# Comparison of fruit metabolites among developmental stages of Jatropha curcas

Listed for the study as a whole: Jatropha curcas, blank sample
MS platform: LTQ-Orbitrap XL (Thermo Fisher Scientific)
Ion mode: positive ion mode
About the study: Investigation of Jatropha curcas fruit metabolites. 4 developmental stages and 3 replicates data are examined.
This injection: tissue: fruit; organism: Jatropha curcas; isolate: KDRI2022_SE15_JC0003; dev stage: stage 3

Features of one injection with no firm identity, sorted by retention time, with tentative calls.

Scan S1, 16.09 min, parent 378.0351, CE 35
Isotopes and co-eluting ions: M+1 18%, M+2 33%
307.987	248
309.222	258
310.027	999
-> Likely inorganic or metal-containing ion. This scan alone may not settle the call. (p = 0.78)

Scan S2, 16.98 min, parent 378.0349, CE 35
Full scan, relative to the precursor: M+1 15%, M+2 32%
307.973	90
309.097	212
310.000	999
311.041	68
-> Likely inorganic or metal-containing ion. This scan alone may not settle the call. (p = 0.78)

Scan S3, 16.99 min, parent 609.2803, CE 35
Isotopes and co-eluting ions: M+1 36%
195.033	205
366.253	128
369.226	96
397.190	642	C26H25N2O2+
398.207	999
436.223	107
437.234	139	C27H33O5+ (loss of C6H8N2O4)
448.192	780
449.180	978	C23H29O9+ (loss of C10H12N2)
578.311	301
-> Tentatively Reserpine, COC(=O)C1C2CC3c4[nH]c5cc(OC)ccc5c4CCN3CC2CC(OC(=O)c2cc(OC)c(OC)c(OC)c2)C1OC (C33H40N2O9, [M+H]+). This scan alone may not settle the call. (p = 0.58).
Chance of each structure for C33H40N2O9 [M+H]+: 58% Reserpine, COC(=O)C1C2CC3c4[nH]c5cc(OC)ccc5c4CCN3CC2CC(OC(=O)c2cc(OC)c(OC)c(OC)c2)C1OC; 14% Methoserpidine, COC(=O)C1C2CC3c4[nH]c5ccc(OC)cc5c4CCN3CC2CC(OC(=O)c2cc(OC)c(OC)c(OC)c2)C1OC; 28% not listed

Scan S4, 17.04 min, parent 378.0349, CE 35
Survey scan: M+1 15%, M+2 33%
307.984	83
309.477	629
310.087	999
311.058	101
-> Likely inorganic or metal-containing ion. This scan alone may not settle the call. (p = 0.78)

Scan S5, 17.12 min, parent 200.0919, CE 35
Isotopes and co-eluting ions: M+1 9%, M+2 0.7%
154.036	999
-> Composition C9H14NO4+; not identified further. This scan alone may not settle the call. Much of the strong signal is not assigned to this ion.

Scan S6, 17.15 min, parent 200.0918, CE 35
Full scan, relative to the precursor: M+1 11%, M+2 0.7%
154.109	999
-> Tentative composition C9H14NO4+. This scan alone may not settle the call. Much of the strong signal is not assigned to this ion.

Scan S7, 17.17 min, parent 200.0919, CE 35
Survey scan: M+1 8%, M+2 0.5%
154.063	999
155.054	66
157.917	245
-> Tentative composition C9H14NO4+. This scan alone may not settle the call. (p = 0.89)

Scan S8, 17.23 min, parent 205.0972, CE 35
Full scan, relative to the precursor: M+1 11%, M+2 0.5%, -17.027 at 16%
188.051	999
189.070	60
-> Composition C11H13N2O2+; not identified further. This scan alone may not settle the call. Much of the strong signal is not assigned to this ion.
